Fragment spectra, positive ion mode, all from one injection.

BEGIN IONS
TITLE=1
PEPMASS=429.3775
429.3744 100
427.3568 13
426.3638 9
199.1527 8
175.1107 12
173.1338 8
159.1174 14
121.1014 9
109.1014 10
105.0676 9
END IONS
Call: Best ion formula, uncertain: C29H49O2+. Observed at 706 s.

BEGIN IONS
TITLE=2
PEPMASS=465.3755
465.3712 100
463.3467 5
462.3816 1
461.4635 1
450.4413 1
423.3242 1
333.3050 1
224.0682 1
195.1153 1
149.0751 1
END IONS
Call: Likely siloxane background ion. A better scan would help confirm this. Observed at 708 s.

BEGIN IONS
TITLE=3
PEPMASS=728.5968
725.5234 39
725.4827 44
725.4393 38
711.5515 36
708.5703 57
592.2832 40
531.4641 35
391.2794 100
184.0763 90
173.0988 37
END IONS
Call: A weak lead: PC O-34:1, C42H84NO7P, [M+H-H2O]+. Observed at 687 s.

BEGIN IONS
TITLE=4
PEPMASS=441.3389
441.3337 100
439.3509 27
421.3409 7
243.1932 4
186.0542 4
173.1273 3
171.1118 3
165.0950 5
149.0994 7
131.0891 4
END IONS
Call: The ion is C27H46NaO3+. Another ion of the same compound would help confirm this. Observed at 672 s.

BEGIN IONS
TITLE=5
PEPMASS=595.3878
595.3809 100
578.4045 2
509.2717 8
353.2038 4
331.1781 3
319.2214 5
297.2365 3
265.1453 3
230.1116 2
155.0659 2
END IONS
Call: Best ion formula, uncertain: C31H56NaO9+. Another ion of the same compound would help confirm this. Observed at 464 s.
Peaks:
- 265.1453 = C15H21O4+
- 319.2214 = C18H32NaO3+
- 331.1781 = C16H27O7+
- 509.2717 = C25H42NaO9+ loss of C6H14
- 595.3809 = precursor

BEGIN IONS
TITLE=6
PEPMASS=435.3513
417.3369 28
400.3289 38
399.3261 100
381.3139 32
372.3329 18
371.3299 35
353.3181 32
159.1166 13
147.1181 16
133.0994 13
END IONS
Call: Best ion formula, uncertain: C27H47O4+. Observed at 606 s.
Peaks:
- 133.0994 = C10H13+
- 147.1181 = C11H15+
- 159.1166 = C12H15+
- 353.3181 = C26H41+ loss of CH6O4
- 371.3299 = C26H43O+ loss of CH2O2 + H2O
- 381.3139 = C27H41O+ loss of 3 H2O
- 399.3261 = C27H43O2+ loss of 2 H2O
- 417.3369 = C27H45O3+ loss of H2O

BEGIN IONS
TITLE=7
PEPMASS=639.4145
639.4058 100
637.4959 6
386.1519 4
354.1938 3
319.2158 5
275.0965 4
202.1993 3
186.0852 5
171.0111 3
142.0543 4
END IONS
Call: Best ion formula, uncertain: C33H60NaO10+. Another ion of the same compound would help confirm this. Observed at 461 s.
Peaks:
- 275.0965 = C8H19O10+
- 639.4058 = precursor

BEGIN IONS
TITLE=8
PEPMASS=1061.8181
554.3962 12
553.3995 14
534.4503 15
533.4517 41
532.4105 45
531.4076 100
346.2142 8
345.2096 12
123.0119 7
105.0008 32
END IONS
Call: Best ion formula, uncertain: C60H117O10S2+. Another ion of the same compound would help confirm this. Much of the strong signal is not assigned to this ion. Observed at 763 s.

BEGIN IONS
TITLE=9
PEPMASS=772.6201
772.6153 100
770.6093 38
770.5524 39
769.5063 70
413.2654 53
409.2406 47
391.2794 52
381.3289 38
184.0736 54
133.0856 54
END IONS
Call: Best ion formula, uncertain: C44H87NO7P+. Observed at 685 s.

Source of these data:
Source: Cyanobacteria
Mass spectrometer: maXis
Preparation in this study: Crude extracts of field-collected cyanobacteria analysed by LC-MS/MS on a Bruker maXis instrument.
Material: field-collected marine cyanobacteria crude extract
Method: maXis LC-MS/MS
Project: Marine Cyanobacteria of Panamanian and Red Sea Origin
